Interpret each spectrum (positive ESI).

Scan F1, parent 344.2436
76.0396 999 C2H6NO2+
81.0701 614 C6H9+
93.0699 249 C7H9+
95.0856 839 C7H11+
107.0855 313 C8H11+
109.1013 775 C8H13+
119.0856 211 C9H11+
121.1012 312 C9H13+
123.1169 276 C9H15+
133.1014 280 C10H13+
135.1169 296 C10H15+
145.1010 197 C11H13+
147.1171 201 C11H15+
149.1327 188 C11H17+
159.1171 299 C12H15+
203.1067 282
211.0600 426
215.1796 320 C16H23+
217.1224 275
219.1378 278
233.1904 409 C16H25O+
235.1329 190
245.1180 313
249.1127 231
251.2009 909 C16H27O2+ (C2H7NO3 lost)
263.1281 649
267.1213 260
280.2271 320 C17H30NO2+ (CH2O2 + H2O lost)
281.1378 546
291.1228 579
291.1588 188
308.2224 297 C18H30NO3+ (2 H2O lost)
308.2589 242
309.1336 897
326.2342 585
327.1441 570
Result: Likely formula C18H33NO5 ([M+H]+, ion C18H34NO5+). Class: Carboxylic acids and derivatives. Retention time: 329 s.
Structure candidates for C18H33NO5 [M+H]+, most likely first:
O=C(O)CNC(=O)CCCCCCCCC(=O)CCCCCCO (in silico) (0.12)
16-(carboxymethylamino)-16-oxohexadecanoic acid, O=C(O)CCCCCCCCCCCCCCC(=O)NCC(=O)O (in silico) (0.03)
not listed (0.85)

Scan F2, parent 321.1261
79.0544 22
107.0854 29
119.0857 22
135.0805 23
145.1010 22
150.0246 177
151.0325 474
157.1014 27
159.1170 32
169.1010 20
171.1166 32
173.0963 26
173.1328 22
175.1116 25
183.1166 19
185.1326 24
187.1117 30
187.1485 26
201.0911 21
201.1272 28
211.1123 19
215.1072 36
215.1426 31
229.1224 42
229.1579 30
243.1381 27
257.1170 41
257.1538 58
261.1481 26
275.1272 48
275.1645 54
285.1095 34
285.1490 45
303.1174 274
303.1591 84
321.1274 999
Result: Candidate ion formulas, none certain: C16H21N2O3S+ (58% of fragment height). If right, neutral C16H20N2O3S, [M+H]+. If C16H21N2O3S+: main product ions: 303.1174 C16H19N2O2S+, 261.1481 C16H21O3+, 257.1170 C16H17O3+, 243.1381 C16H19O2+, 229.1224 C15H17O2+, 215.1426 C15H19O+, 215.1072 C14H15O2+, 211.1123 C15H15O+, 201.1272 C14H17O+, 201.0911 C13H13O2+, 187.1485 C14H19+, 187.1117 C13H15O+, 185.1326 C14H17+, 183.1166 C14H15+, 175.1116 C12H15O+, 173.1328 C13H17+, 173.0963 C12H13O+, 171.1166 C13H15+, 169.1010 C13H13+, 159.1170 C12H15+, 157.1014 C12H13+, 151.0325 C7H7N2S+, 145.1010 C11H13+, 135.0805 C9H11O+, 119.0857 C9H11+, 107.0854 C8H11+, 79.0544 C6H7+. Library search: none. Retention time: 357 s.

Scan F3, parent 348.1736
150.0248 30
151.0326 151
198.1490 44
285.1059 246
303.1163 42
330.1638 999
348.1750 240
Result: Losses from the precursor: H2O to 330.1638. Candidate ion formulas, none certain: C18H26N3O2S+ (100% of fragment height). If right, neutral C18H25N3O2S, [M+H]+. If C18H26N3O2S+: fragment formulas: 330.1638 C18H24N3OS+, 303.1163 C16H19N2O2S+, 285.1059 C16H17N2OS+, 198.1490 C11H20NO2+, 151.0326 C7H7N2S+. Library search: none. Retention time: 363 s.

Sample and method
Source given for the study: environmental samples
Mass spectrometer: Q Exactive
Sample: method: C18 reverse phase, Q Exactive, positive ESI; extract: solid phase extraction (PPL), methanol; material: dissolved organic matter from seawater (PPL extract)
Project: Lab ETNP 2017 and 2018
Accession: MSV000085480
